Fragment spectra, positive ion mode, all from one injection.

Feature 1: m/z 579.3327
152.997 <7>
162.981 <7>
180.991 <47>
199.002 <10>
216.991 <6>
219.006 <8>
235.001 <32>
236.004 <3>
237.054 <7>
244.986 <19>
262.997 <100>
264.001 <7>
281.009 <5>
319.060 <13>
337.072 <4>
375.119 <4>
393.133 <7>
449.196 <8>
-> Ion C28H52O10P+, likely [M+H]+ of C28H51O10P; structure open. A better scan would help confirm this. Observed at 493 s.
Peak formulas, by exact mass: 152.997 C3H6O5P+; 162.981 C4H4O5P+; 180.991 C4H6O6P+; 216.991 C7H6O6P+; 244.986 C8H6O7P+; 393.133 C16H26O9P+ (C12H26O lost); 449.196 C20H34O9P+ (C8H18O lost)
Structure candidates for C28H51O10P [M+H]+, most likely first: CCCCOC(=O)CC(C(=O)OCCCC)P(=O)(OCCCC)C(CC(=O)OCCCC)C(=O)OCCCC (in silico) 0.13; not listed 0.87

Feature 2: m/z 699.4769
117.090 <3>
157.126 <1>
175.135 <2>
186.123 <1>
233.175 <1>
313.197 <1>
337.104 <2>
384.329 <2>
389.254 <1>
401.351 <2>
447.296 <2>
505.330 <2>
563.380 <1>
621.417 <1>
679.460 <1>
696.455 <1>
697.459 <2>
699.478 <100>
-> Tentatively the lipid PC 30:4 (C38H68NO8P, [M+H]+). The selected precursor is its M+1 isotope peak. Observed at 541 s.

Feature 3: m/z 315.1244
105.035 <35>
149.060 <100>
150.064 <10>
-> [M+H]+ of C18H18O5; probably Diethylene glycol dibenzoate, O=C(OCCOCCOC(=O)c1ccccc1)c1ccccc1 or a near isomer. Observed at 496 s.
Peak formulas, by exact mass: 105.035 C7H5O+; 149.060 C9H9O2+ (C9H10O3 lost)
Structure candidates for C18H18O5 [M+H]+, most likely first: Diethylene glycol dibenzoate, O=C(OCCOCCOC(=O)c1ccccc1)c1ccccc1 0.45; not listed 0.55

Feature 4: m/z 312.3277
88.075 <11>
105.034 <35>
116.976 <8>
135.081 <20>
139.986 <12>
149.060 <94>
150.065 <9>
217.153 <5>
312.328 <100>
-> Ion formula C20H42NO+; adduct and structure open. A better scan would help confirm this. Observed at 533 s.

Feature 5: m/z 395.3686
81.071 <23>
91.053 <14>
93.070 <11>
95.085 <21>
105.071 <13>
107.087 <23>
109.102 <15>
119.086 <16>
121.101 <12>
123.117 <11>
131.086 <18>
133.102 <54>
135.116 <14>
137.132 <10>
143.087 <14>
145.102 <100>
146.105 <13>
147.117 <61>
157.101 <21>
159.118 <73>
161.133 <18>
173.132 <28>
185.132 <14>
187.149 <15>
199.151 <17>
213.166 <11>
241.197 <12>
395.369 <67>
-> Ion C29H47+, likely [M+H-2H2O]+ of C29H50O2; structure open. Observed at 554 s.
Peak formulas, by exact mass: 81.071 C6H9+; 91.053 C7H7+; 93.070 C7H9+; 95.085 C7H11+; 105.071 C8H9+; 107.087 C8H11+; 109.102 C8H13+; 119.086 C9H11+; 121.101 C9H13+; 123.117 C9H15+; 131.086 C10H11+; 133.102 C10H13+; 135.116 C10H15+; 137.132 C10H17+; 143.087 C11H11+; 145.102 C11H13+; 147.117 C11H15+; 157.101 C12H13+; 159.118 C12H15+; 161.133 C12H17+; 173.132 C13H17+; 185.132 C14H17+; 187.149 C14H19+; 213.166 C16H21+ (C13H26 lost); 241.197 C18H25+ (C11H22 lost); 395.369 C29H47+ (precursor)

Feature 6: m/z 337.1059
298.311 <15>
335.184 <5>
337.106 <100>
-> Best ion formula, uncertain: C18H18NaO5+. A better scan would help confirm this. Observed at 546 s.

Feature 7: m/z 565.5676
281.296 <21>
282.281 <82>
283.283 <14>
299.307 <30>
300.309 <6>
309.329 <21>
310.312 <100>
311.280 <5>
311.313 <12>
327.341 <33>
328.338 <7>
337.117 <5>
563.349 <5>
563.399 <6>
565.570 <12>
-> [M+H]+ of C36H72N2O2; probably N-[2-(hexadecanoylamino)ethyl]octadecanamide, CCCCCCCCCCCCCCCCCC(=O)NCCNC(=O)CCCCCCCCCCCCCCC or a near isomer. Observed at 553 s.
Peak formulas, by exact mass: 281.296 C18H37N2+; 282.281 C18H36NO+; 299.307 C18H39N2O+; 309.329 C20H41N2+; 310.312 C20H40NO+; 327.341 C20H43N2O+; 565.570 C36H73N2O2+ (precursor)
Structure candidates for C36H72N2O2 [M+H]+, most likely first: N-[2-(hexadecanoylamino)ethyl]octadecanamide, CCCCCCCCCCCCCCCCCC(=O)NCCNC(=O)CCCCCCCCCCCCCCC 0.73; not listed 0.27

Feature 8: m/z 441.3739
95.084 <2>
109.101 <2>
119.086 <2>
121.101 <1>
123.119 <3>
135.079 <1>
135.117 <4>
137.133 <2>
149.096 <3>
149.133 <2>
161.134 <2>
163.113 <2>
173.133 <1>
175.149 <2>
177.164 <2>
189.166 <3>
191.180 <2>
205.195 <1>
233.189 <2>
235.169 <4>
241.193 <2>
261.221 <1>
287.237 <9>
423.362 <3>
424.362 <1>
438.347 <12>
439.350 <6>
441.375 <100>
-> Ion C30H49O2+, likely [M+H]+ of C30H48O2; structure open. A better scan would help confirm this. Observed at 533 s.
Peak formulas, by exact mass: 95.084 C7H11+; 109.101 C8H13+; 119.086 C9H11+; 121.101 C9H13+; 123.119 C9H15+; 135.079 C9H11O+; 135.117 C10H15+; 137.133 C10H17+; 149.096 C10H13O+; 149.133 C11H17+; 161.134 C12H17+; 163.113 C11H15O+; 173.133 C13H17+; 175.149 C13H19+; 177.164 C13H21+; 189.166 C14H21+; 191.180 C14H23+; 205.195 C15H25+; 233.189 C16H25O+; 235.169 C15H23O2+; 241.193 C18H25+; 261.221 C18H29O+ (C12H20O lost); 287.237 C20H31O+ (C10H18O lost); 423.362 C30H47O+ (H2O lost); 441.375 C30H49O2+ (precursor)
Structure candidates for C30H48O2 [M+H]+, most likely first: 11-oxo-alpha-amyrin, CC1CCC2(C)CCC3(C)C(=CC(=O)C4C5(C)CCC(O)C(C)(C)C5CCC43C)C2C1C 0.12; 11-oxo-beta-amyrin, CC1(C)CCC2(C)CCC3(C)C(=CC(=O)C4C5(C)CCC(O)C(C)(C)C5CCC43C)C2C1 0.10; not listed 0.78

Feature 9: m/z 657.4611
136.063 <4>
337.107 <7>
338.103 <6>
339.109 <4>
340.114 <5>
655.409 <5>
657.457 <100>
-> Ion formula C34H66NaO10+; adduct and structure open. This ion alone may not settle the call. Observed at 511 s.

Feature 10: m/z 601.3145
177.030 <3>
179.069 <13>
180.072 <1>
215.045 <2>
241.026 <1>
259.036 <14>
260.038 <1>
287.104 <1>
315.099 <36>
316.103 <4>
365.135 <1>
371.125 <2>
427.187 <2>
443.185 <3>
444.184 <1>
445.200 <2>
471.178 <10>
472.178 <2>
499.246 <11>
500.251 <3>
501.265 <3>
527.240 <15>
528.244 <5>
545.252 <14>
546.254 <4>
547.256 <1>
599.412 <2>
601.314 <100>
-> Ion C28H51NaO10P+, likely [M+Na]+ of C28H51O10P; structure open. A better scan would help confirm this. Observed at 492 s.
Peak formulas, by exact mass: 371.125 C15H25NaO7P+; 427.187 C19H33NaO7P+ (C9H18O3 lost); 471.178 C20H33NaO9P+ (C8H18O lost); 527.240 C24H41NaO9P+ (C4H10O lost); 545.252 C24H43NaO10P+ (C4H8 lost); 601.314 C28H51NaO10P+ (precursor)

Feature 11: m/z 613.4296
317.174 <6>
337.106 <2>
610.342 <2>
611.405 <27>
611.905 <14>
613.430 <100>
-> Ion formula C32H62NaO9+; adduct and structure open. This ion alone may not settle the call. Observed at 510 s.

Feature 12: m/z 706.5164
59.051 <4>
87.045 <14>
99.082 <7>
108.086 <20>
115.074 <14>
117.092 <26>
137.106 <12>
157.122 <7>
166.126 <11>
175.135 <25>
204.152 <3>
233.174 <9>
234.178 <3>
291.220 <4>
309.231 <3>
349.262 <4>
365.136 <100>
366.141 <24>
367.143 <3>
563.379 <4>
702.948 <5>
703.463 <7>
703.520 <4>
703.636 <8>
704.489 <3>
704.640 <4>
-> Best ion formula, uncertain: C41H73NO6P+. This ion alone may not settle the call. Observed at 551 s.

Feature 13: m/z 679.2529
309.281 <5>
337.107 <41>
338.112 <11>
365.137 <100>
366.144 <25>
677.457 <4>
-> Formula candidates: C40H39O10+ (89% of fragment height). Observed at 507 s.

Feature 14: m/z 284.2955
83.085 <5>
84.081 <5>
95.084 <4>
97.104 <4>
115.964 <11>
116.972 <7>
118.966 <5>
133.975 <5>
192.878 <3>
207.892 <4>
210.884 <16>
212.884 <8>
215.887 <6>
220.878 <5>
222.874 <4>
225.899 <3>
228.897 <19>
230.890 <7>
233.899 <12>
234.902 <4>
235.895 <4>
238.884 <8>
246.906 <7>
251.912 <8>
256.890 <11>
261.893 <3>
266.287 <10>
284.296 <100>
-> Reads as inorganic or metal-containing ion. Observed at 559 s.

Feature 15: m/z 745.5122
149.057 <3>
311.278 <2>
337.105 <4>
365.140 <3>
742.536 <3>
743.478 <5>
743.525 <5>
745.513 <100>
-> Best ion formula, uncertain: C38H74NaO12+. This ion alone may not settle the call. Observed at 506 s.

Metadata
Organism: Homo sapiens
Instrument: maXis
Preparation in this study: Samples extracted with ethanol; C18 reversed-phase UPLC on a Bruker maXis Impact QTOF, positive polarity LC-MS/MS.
Clinical group: healthy late preterm infant
Method: C18 RP-UPLC maXis Impact positive mode
Material: skin swab
Tags: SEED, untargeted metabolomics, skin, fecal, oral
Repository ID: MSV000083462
